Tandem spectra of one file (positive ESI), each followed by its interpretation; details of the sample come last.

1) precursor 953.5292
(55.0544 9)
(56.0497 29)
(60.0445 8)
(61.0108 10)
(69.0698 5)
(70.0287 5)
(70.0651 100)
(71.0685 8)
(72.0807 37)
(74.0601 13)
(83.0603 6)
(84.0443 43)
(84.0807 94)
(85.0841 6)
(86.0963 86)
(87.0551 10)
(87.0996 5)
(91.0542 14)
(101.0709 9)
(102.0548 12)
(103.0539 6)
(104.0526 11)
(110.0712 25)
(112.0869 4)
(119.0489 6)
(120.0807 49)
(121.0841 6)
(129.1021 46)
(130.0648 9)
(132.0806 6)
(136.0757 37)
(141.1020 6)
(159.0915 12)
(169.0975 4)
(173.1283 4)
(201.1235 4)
Low-mass fragments fit 159.0915 C10H11N2+, 141.1020 C7H13N2O+, 136.0757 C8H10NO+, 132.0806 C9H10N+, 130.0648 C9H8N+, 110.0712 C5H8N3+, 103.0539 C8H7+, 102.0548 C4H8NO2+, 101.0709 C4H9N2O+, 91.0542 C7H7+, 87.0551 C3H7N2O+, 86.0963 C5H12N+, 84.0807 C5H10N+, 84.0443 C4H6NO+, 83.0603 C4H7N2+, 74.0601 C3H8NO+, 72.0807 C4H10N+, 70.0651 C4H8N+, 70.0287 C3H4NO+, 69.0698 C5H9+, 60.0445 C2H6NO+, 56.0497 C3H6N+, 55.0544 C4H7+. tR 313 s.

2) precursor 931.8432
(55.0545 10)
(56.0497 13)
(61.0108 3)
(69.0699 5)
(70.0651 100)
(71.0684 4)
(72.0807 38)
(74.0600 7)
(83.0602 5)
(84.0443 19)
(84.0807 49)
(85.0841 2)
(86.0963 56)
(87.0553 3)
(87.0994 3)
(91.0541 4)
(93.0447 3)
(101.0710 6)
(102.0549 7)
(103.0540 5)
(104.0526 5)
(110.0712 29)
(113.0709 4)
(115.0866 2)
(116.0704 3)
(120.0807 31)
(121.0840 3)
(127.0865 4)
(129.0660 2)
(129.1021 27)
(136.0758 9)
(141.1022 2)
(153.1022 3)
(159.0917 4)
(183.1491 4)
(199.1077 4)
Low-mass fragments fit 136.0758 C8H10NO+, 110.0712 C5H8N3+, 102.0549 C4H8NO2+, 101.0710 C4H9N2O+, 86.0963 C5H12N+, 84.0807 C5H10N+, 84.0443 C4H6NO+, 74.0600 C3H8NO+, 72.0807 C4H10N+, 70.0651 C4H8N+, 69.0699 C5H9+, 56.0497 C3H6N+, 55.0545 C4H7+. tR 313 s.

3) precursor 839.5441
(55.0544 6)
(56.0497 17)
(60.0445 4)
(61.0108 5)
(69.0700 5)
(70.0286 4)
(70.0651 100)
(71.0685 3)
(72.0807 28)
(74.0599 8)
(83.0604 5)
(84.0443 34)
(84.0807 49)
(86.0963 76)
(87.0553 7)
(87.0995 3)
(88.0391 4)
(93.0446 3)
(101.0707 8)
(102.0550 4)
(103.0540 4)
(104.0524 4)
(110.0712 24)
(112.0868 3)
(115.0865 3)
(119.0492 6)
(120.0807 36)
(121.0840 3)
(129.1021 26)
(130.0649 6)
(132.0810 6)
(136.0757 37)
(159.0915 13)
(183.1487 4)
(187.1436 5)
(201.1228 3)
Low-mass fragments fit 159.0915 C10H11N2+, 136.0757 C8H10NO+, 132.0810 C9H10N+, 130.0649 C9H8N+, 110.0712 C5H8N3+, 101.0707 C4H9N2O+, 87.0553 C3H7N2O+, 86.0963 C5H12N+, 84.0807 C5H10N+, 84.0443 C4H6NO+, 74.0599 C3H8NO+, 72.0807 C4H10N+, 70.0651 C4H8N+, 69.0700 C5H9+, 56.0497 C3H6N+, 55.0544 C4H7+. tR 313 s.

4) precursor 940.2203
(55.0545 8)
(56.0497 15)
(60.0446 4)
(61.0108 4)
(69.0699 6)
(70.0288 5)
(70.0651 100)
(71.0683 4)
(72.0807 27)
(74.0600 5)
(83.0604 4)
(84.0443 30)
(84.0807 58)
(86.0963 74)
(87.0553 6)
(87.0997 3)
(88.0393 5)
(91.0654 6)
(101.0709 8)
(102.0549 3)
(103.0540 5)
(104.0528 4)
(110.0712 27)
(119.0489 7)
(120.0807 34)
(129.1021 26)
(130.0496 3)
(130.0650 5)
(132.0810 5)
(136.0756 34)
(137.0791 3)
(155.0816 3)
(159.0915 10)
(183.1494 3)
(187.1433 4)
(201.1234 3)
Low-mass fragments fit 159.0915 C10H11N2+, 136.0756 C8H10NO+, 110.0712 C5H8N3+, 101.0709 C4H9N2O+, 88.0393 C3H6NO2+, 87.0553 C3H7N2O+, 86.0963 C5H12N+, 84.0807 C5H10N+, 84.0443 C4H6NO+, 74.0600 C3H8NO+, 72.0807 C4H10N+, 70.0651 C4H8N+, 69.0699 C5H9+, 56.0497 C3H6N+, 55.0545 C4H7+. tR 313 s.

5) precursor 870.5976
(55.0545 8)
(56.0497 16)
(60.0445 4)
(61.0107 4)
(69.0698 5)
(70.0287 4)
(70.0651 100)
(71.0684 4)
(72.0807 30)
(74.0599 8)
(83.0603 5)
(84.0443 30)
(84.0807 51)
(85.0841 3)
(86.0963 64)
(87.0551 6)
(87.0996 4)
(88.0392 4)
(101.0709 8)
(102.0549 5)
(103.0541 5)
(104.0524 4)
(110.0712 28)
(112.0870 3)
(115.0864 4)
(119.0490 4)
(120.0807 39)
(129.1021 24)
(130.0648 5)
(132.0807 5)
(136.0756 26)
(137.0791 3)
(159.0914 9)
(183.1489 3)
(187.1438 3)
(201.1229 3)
Low-mass fragments fit 159.0914 C10H11N2+, 136.0756 C8H10NO+, 110.0712 C5H8N3+, 103.0541 C8H7+, 101.0709 C4H9N2O+, 87.0551 C3H7N2O+, 86.0963 C5H12N+, 84.0807 C5H10N+, 84.0443 C4H6NO+, 74.0599 C3H8NO+, 72.0807 C4H10N+, 70.0651 C4H8N+, 69.0698 C5H9+, 56.0497 C3H6N+, 55.0545 C4H7+. tR 314 s.

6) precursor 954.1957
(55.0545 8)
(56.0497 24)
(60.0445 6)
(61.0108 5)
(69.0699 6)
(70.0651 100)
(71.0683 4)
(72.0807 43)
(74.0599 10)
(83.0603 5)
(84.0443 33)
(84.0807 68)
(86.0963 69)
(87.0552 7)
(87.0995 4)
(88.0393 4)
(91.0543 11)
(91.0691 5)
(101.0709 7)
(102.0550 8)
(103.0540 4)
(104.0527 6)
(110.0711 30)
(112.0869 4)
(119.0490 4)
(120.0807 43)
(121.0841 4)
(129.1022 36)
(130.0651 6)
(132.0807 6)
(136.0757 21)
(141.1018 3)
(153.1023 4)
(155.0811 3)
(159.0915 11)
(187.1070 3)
Low-mass fragments fit 159.0915 C10H11N2+, 136.0757 C8H10NO+, 132.0807 C9H10N+, 130.0651 C9H8N+, 110.0711 C5H8N3+, 102.0550 C4H8NO2+, 101.0709 C4H9N2O+, 91.0543 C7H7+, 87.0552 C3H7N2O+, 86.0963 C5H12N+, 84.0807 C5H10N+, 84.0443 C4H6NO+, 74.0599 C3H8NO+, 72.0807 C4H10N+, 70.0651 C4H8N+, 69.0699 C5H9+, 60.0445 C2H6NO+, 56.0497 C3H6N+, 55.0545 C4H7+. tR 314 s.

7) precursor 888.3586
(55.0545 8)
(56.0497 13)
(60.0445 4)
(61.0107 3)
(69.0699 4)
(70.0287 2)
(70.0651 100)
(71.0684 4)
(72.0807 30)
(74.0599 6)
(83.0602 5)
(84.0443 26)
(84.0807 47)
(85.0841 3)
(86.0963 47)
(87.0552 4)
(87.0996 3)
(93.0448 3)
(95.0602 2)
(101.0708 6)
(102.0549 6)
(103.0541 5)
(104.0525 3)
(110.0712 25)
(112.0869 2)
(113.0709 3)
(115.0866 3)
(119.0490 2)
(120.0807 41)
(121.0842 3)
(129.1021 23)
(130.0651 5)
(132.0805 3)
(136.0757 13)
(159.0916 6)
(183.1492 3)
Low-mass fragments fit 159.0916 C10H11N2+, 136.0757 C8H10NO+, 110.0712 C5H8N3+, 103.0541 C8H7+, 102.0549 C4H8NO2+, 101.0708 C4H9N2O+, 86.0963 C5H12N+, 84.0807 C5H10N+, 84.0443 C4H6NO+, 83.0602 C4H7N2+, 74.0599 C3H8NO+, 72.0807 C4H10N+, 70.0651 C4H8N+, 56.0497 C3H6N+, 55.0545 C4H7+. tR 314 s.

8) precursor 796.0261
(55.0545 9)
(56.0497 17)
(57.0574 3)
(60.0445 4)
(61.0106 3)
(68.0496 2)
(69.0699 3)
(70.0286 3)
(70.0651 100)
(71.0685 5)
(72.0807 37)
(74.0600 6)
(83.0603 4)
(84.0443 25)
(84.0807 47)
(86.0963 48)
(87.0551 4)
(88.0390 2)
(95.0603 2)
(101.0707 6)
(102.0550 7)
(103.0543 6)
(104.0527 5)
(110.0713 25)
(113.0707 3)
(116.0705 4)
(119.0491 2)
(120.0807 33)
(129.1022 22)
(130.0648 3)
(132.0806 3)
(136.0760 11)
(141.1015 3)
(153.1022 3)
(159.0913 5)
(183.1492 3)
Low-mass fragments fit 159.0913 C10H11N2+, 136.0760 C8H10NO+, 110.0713 C5H8N3+, 103.0543 C8H7+, 102.0550 C4H8NO2+, 101.0707 C4H9N2O+, 86.0963 C5H12N+, 84.0807 C5H10N+, 84.0443 C4H6NO+, 74.0600 C3H8NO+, 72.0807 C4H10N+, 70.0651 C4H8N+, 56.0497 C3H6N+, 55.0545 C4H7+. tR 315 s.

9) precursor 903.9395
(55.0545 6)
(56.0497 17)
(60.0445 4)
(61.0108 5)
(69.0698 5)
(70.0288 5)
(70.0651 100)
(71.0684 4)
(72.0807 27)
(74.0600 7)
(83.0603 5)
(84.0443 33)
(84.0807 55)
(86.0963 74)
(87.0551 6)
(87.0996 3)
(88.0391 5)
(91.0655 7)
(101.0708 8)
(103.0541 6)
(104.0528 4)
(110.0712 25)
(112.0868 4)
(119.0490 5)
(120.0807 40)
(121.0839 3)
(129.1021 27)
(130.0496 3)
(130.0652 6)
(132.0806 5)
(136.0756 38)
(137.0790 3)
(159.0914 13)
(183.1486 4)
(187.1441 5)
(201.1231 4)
Low-mass fragments fit 159.0914 C10H11N2+, 136.0756 C8H10NO+, 130.0652 C9H8N+, 110.0712 C5H8N3+, 103.0541 C8H7+, 101.0708 C4H9N2O+, 88.0391 C3H6NO2+, 87.0551 C3H7N2O+, 86.0963 C5H12N+, 84.0807 C5H10N+, 84.0443 C4H6NO+, 83.0603 C4H7N2+, 74.0600 C3H8NO+, 72.0807 C4H10N+, 70.0651 C4H8N+, 56.0497 C3H6N+, 55.0545 C4H7+. tR 315 s.

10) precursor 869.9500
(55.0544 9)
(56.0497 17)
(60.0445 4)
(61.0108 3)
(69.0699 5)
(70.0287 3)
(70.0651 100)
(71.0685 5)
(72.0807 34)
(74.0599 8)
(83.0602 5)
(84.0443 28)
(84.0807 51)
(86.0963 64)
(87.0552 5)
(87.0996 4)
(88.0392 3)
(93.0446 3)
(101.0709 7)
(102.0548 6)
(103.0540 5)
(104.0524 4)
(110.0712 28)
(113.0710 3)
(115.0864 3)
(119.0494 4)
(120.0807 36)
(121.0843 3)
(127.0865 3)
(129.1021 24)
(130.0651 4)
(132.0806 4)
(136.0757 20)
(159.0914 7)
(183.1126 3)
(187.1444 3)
Low-mass fragments fit 159.0914 C10H11N2+, 136.0757 C8H10NO+, 110.0712 C5H8N3+, 102.0548 C4H8NO2+, 101.0709 C4H9N2O+, 87.0552 C3H7N2O+, 86.0963 C5H12N+, 84.0807 C5H10N+, 84.0443 C4H6NO+, 74.0599 C3H8NO+, 72.0807 C4H10N+, 70.0651 C4H8N+, 69.0699 C5H9+, 56.0497 C3H6N+, 55.0544 C4H7+. tR 315 s.

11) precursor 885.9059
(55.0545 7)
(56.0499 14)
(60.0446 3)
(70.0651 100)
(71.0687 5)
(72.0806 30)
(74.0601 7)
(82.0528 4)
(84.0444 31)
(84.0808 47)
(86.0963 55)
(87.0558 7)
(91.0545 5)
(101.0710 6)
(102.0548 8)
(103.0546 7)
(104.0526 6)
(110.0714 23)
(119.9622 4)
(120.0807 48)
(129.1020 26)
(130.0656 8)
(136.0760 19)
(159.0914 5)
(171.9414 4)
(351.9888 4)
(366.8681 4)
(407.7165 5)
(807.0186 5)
Low-mass fragments fit 136.0760 C8H10NO+, 110.0714 C5H8N3+, 103.0546 C8H7+, 102.0548 C4H8NO2+, 101.0710 C4H9N2O+, 86.0963 C5H12N+, 84.0808 C5H10N+, 84.0444 C4H6NO+, 74.0601 C3H8NO+, 72.0806 C4H10N+, 70.0651 C4H8N+, 56.0499 C3H6N+, 55.0545 C4H7+. tR 315 s.

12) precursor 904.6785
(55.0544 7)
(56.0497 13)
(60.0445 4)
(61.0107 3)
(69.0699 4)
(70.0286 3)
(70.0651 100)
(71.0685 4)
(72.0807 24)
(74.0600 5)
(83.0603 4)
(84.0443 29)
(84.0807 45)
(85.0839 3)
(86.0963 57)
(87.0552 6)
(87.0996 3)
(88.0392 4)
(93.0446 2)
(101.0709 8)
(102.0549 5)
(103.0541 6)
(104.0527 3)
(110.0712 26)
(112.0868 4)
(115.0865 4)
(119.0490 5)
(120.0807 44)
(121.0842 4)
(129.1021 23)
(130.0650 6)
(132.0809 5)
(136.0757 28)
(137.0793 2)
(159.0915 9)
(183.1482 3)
Low-mass fragments fit 159.0915 C10H11N2+, 136.0757 C8H10NO+, 130.0650 C9H8N+, 110.0712 C5H8N3+, 103.0541 C8H7+, 102.0549 C4H8NO2+, 101.0709 C4H9N2O+, 87.0552 C3H7N2O+, 86.0963 C5H12N+, 84.0807 C5H10N+, 84.0443 C4H6NO+, 74.0600 C3H8NO+, 72.0807 C4H10N+, 70.0651 C4H8N+, 56.0497 C3H6N+, 55.0544 C4H7+. tR 316 s.

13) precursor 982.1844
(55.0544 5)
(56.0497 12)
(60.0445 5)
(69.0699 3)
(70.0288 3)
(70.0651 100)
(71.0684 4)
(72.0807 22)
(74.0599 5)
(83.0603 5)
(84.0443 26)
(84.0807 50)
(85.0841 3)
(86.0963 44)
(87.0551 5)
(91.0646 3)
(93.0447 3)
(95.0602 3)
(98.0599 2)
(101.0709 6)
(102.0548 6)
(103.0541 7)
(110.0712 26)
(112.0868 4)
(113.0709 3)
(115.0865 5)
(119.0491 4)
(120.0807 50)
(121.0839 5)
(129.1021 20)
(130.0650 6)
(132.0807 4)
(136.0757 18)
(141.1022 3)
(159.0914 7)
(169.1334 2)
Low-mass fragments fit 159.0914 C10H11N2+, 136.0757 C8H10NO+, 130.0650 C9H8N+, 115.0865 C5H11N2O+, 110.0712 C5H8N3+, 103.0541 C8H7+, 102.0548 C4H8NO2+, 101.0709 C4H9N2O+, 86.0963 C5H12N+, 84.0807 C5H10N+, 84.0443 C4H6NO+, 74.0599 C3H8NO+, 72.0807 C4H10N+, 70.0651 C4H8N+, 60.0445 C2H6NO+, 56.0497 C3H6N+, 55.0544 C4H7+. tR 316 s.

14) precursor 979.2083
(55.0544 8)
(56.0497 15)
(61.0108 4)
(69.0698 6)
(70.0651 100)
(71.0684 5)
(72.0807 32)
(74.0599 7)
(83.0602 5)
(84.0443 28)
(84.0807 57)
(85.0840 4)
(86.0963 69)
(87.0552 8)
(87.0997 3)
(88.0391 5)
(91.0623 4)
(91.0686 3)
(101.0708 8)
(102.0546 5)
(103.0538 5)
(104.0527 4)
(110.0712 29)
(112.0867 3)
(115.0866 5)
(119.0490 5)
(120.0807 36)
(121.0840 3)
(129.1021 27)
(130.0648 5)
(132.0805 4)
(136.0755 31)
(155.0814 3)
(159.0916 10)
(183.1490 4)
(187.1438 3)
Low-mass fragments fit 159.0916 C10H11N2+, 136.0755 C8H10NO+, 130.0648 C9H8N+, 110.0712 C5H8N3+, 101.0708 C4H9N2O+, 87.0552 C3H7N2O+, 86.0963 C5H12N+, 84.0807 C5H10N+, 84.0443 C4H6NO+, 83.0602 C4H7N2+, 74.0599 C3H8NO+, 72.0807 C4H10N+, 70.0651 C4H8N+, 69.0698 C5H9+, 56.0497 C3H6N+, 55.0544 C4H7+. tR 316 s.

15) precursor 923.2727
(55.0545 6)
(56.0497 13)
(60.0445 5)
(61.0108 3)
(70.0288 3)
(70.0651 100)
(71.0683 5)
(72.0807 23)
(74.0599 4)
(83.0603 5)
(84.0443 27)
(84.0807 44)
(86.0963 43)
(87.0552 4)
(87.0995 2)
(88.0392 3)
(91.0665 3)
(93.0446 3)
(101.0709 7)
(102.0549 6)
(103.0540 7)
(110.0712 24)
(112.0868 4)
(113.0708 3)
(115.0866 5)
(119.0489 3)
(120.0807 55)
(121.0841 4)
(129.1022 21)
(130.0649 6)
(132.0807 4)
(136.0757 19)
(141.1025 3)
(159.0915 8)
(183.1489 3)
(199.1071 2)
Low-mass fragments fit 159.0915 C10H11N2+, 136.0757 C8H10NO+, 130.0649 C9H8N+, 110.0712 C5H8N3+, 103.0540 C8H7+, 102.0549 C4H8NO2+, 101.0709 C4H9N2O+, 86.0963 C5H12N+, 84.0807 C5H10N+, 84.0443 C4H6NO+, 83.0603 C4H7N2+, 72.0807 C4H10N+, 70.0651 C4H8N+, 56.0497 C3H6N+, 55.0545 C4H7+. tR 316 s.

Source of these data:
Species: Mus musculus
Mass spectrometer: Q Exactive
Extract: 70% methanol
Genotype: wild type
Material: liver
Study: BAAT knockout mouse metabolome
Repository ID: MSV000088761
